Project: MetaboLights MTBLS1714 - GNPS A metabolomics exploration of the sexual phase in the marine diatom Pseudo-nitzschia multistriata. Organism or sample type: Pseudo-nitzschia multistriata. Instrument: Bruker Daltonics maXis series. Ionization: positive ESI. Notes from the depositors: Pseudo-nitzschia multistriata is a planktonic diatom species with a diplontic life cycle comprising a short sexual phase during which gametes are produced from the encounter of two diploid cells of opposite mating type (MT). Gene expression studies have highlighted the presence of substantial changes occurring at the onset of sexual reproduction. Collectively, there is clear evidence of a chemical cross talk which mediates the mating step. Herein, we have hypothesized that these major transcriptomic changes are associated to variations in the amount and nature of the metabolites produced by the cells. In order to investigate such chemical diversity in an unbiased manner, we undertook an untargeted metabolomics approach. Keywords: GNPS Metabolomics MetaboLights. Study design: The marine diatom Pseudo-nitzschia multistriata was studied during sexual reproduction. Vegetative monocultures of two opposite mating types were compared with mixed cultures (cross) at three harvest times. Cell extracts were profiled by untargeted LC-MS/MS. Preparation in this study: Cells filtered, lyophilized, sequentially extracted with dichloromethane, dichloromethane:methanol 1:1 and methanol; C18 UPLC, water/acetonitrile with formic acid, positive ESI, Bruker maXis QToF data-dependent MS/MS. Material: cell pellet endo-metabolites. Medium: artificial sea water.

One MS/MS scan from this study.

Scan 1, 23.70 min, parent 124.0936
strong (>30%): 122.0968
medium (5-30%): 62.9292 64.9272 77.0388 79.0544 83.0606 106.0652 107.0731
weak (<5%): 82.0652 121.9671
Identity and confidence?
Best ion formula, uncertain: C8H12N+. The selected precursor is its M+2 isotope peak.
